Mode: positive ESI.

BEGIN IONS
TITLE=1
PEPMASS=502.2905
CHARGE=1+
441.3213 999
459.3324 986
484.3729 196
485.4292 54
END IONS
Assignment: The ion is C23H46NNaO7P+. A better scan would help confirm this. Some main peaks are unassigned, so the spectrum may be mixed. RT 1237 s.

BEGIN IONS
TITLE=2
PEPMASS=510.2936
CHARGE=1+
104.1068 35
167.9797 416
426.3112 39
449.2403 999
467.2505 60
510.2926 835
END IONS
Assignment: Candidate ion formulas, none certain: C27H41N3NaO5+ (100% of fragment height). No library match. RT 1600 s.

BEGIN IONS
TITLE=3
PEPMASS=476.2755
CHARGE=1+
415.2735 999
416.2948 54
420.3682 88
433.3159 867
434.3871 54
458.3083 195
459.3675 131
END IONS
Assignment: The ion is C21H44NNaO7P+. A better scan would help confirm this. Some main peaks are unassigned, so the spectrum may be mixed. RT 1172 s.

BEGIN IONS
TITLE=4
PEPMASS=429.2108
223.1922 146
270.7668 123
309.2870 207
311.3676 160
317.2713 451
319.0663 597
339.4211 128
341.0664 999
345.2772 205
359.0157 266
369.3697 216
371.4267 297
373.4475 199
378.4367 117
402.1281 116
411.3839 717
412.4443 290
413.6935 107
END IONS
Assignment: The ion is C20H38NaO4S2+. This ion alone may not settle the call. Some main peaks are unassigned, so the spectrum may be mixed. RT 1817 s.

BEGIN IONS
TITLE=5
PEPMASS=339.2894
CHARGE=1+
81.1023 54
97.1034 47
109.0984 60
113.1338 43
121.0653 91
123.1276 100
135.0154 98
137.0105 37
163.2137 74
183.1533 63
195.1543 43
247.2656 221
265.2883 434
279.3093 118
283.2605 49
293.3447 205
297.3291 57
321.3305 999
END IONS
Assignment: Best ion formula, uncertain: C21H39O3+. Some main peaks are unassigned, so the spectrum may be mixed. RT 1178 s.

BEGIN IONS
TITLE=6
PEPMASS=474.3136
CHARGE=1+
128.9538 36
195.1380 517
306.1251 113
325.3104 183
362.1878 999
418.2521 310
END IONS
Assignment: Precursor loses C4H8 to 418.2521. Candidate ion formulas, none certain: C28H45NO3P+ (61% of fragment height). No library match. RT 1782 s.

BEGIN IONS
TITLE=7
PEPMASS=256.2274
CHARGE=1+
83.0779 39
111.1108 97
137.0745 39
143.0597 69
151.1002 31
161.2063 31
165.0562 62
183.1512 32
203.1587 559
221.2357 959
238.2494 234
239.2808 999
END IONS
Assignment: Best ion formula, uncertain: C15H30NO2+. Some main peaks are unassigned, so the spectrum may be mixed. RT 1638 s.

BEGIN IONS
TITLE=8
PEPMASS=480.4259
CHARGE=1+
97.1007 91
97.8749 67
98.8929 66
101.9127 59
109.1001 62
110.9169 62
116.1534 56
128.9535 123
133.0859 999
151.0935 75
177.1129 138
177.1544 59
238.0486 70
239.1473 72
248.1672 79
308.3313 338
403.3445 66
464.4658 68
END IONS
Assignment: Likely formula C26H54O6 ([M+NH4]+, ion C26H58NO6+). Class: Organooxygen compounds. (p = 0.83). RT 1735 s.
Possible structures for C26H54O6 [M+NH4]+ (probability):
- 2-[2-[2-[2-(2-hexadecoxyethoxy)ethoxy]ethoxy]ethoxy]ethanol, CCCCCCCCCCCCCCCCOCCOCCOCCOCCOCCO (49%)
- CCCCCCCCCCOCCOCCOCCOCCOCCOCCCCCC (3%)
- other (48%)
Annotated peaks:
- 97.1007: C7H13+

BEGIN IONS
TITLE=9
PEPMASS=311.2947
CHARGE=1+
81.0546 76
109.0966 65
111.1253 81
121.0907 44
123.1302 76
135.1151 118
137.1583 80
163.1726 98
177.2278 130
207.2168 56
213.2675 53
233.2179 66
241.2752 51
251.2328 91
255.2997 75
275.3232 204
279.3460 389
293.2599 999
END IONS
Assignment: Best ion formula, uncertain: C20H39O2+. Some main peaks are unassigned, so the spectrum may be mixed. RT 1747 s.

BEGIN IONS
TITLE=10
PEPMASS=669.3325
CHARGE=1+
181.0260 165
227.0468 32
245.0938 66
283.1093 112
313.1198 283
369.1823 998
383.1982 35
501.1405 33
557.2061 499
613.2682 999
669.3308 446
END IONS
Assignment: Precursor loses C4H8 to 613.2682. Candidate ion formulas, none certain: C41H46N2NaO5+ (100% of fragment height). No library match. RT 1410 s.

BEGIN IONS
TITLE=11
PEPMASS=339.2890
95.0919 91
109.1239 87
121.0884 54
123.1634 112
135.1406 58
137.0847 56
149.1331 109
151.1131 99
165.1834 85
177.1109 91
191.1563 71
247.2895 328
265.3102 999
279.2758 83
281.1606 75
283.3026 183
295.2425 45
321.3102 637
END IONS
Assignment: The ion is C21H39O3+. A better scan would help confirm this. Some main peaks are unassigned, so the spectrum may be mixed. RT 1524 s.

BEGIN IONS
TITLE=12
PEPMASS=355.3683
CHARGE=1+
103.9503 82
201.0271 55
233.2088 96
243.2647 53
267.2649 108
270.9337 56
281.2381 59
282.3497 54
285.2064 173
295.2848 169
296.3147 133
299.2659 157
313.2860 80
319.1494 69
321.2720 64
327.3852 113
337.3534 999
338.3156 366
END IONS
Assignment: Reads as siloxane background ion. A better scan would help confirm this. (p = 0.93). RT 1800 s.

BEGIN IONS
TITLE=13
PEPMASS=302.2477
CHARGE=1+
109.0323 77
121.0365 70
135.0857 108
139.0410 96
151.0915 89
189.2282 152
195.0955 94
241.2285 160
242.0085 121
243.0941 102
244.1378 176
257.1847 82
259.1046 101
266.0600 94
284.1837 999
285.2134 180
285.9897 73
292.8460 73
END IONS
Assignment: Best ion formula, uncertain: C20H32NO+. Some main peaks are unassigned, so the spectrum may be mixed. RT 1792 s.

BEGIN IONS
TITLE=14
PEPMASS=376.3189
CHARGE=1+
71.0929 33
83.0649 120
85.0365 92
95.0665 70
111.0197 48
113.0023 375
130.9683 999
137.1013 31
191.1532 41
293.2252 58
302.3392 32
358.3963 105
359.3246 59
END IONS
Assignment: Best ion formula, uncertain: C22H43NNaO2+. This ion alone may not settle the call. Some main peaks are unassigned, so the spectrum may be mixed. RT 1423 s.

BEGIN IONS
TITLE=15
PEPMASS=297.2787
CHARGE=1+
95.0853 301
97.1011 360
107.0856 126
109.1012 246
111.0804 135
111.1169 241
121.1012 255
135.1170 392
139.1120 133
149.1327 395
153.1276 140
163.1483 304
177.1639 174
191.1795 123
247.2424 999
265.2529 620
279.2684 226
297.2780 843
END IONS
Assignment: Likely formula C19H36O2 ([M+H]+, ion C19H37O2+). Class: Fatty Acyls. (p = 0.97). RT 1581 s.
Annotated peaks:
- 95.0853: C7H11+
- 97.1011: C7H13+
- 107.0856: C8H11+
- 109.1012: C8H13+
- 111.0804: C7H11O+
- 111.1169: C8H15+
- 121.1012: C9H13+
- 135.1170: C10H15+
- 139.1120: C9H15O+
- 149.1327: C11H17+
- 153.1276: C10H17O+
- 163.1483: C12H19+
- 247.2424: C18H31+ (CH6O2 lost)
- 265.2529: C18H33O+ (CH4O lost)
- 279.2684: C19H35O+ (H2O lost)
- 297.2780: C19H37O2+ (precursor)

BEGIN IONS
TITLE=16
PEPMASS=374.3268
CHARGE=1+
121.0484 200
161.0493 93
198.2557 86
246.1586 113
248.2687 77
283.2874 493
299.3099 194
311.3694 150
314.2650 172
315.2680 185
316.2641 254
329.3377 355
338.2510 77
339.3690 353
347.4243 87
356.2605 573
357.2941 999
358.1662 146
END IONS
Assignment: Best ion formula, uncertain: C21H44NO4+. A better scan would help confirm this. Some main peaks are unassigned, so the spectrum may be mixed. RT 1535 s.

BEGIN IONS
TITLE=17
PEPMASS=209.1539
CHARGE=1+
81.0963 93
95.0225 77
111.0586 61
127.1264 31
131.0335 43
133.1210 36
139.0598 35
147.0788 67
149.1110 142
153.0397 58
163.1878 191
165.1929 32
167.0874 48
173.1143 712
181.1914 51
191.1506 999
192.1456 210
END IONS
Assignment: The ion is C13H21O2+. A better scan would help confirm this. Some main peaks are unassigned, so the spectrum may be mixed. RT 1656 s.

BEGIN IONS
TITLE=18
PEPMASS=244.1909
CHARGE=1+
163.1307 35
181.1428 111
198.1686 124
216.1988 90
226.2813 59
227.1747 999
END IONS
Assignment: The ion is C13H26NO3+. A better scan would help confirm this. Some main peaks are unassigned, so the spectrum may be mixed. RT 1650 s.

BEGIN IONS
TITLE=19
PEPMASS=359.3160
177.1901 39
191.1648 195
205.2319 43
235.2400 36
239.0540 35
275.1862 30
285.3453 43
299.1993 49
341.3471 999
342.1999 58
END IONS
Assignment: Best ion formula, uncertain: C21H43O4+. This ion alone may not settle the call. Some main peaks are unassigned, so the spectrum may be mixed. RT 1769 s.

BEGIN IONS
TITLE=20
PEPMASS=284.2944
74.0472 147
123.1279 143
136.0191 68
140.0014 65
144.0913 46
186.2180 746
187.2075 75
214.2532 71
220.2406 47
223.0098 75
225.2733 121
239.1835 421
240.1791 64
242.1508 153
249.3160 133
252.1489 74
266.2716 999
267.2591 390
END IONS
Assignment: Best ion formula, uncertain: C18H38NO+. Some main peaks are unassigned, so the spectrum may be mixed. RT 1523 s.

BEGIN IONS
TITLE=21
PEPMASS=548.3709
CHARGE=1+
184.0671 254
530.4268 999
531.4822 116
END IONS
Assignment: Best ion formula, uncertain: C28H55NO7P+. Some main peaks are unassigned, so the spectrum may be mixed. RT 1313 s.

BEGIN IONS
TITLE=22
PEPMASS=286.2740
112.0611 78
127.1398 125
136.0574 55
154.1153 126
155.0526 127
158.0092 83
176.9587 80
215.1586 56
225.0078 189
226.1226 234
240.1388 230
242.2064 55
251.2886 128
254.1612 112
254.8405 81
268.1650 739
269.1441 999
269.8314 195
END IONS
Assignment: Best ion formula, uncertain: C17H36NO2+. Some main peaks are unassigned, so the spectrum may be mixed. RT 1515 s.

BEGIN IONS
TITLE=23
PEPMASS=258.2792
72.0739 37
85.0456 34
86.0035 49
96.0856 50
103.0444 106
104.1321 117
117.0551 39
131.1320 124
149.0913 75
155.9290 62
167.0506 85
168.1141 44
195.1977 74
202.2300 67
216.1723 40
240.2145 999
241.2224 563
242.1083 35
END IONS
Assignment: Best ion formula, uncertain: C16H36NO+. Some main peaks are unassigned, so the spectrum may be mixed. RT 1481 s.

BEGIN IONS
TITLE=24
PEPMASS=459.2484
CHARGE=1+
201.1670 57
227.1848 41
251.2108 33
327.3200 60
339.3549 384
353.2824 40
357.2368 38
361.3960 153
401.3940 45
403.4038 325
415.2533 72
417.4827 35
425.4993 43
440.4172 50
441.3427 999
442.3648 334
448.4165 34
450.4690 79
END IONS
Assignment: The ion is C21H41NaO7P+. A better scan would help confirm this. Some main peaks are unassigned, so the spectrum may be mixed. RT 1234 s.

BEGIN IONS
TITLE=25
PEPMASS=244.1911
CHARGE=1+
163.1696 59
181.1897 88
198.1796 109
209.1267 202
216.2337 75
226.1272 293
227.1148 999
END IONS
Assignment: Best ion formula, uncertain: C13H26NO3+. A better scan would help confirm this. Some main peaks are unassigned, so the spectrum may be mixed. RT 1564 s.

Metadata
Sample origin: Homo sapiens
MS platform: LTQ Orbitrap Velos
Preparation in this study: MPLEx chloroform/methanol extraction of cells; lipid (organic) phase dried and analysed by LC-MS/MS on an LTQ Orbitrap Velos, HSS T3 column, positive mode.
Material: primary lung fibroblasts
Method: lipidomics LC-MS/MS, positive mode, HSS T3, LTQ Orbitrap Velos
Time: 36 h
Treatment: icMERS-CoV infection
Project: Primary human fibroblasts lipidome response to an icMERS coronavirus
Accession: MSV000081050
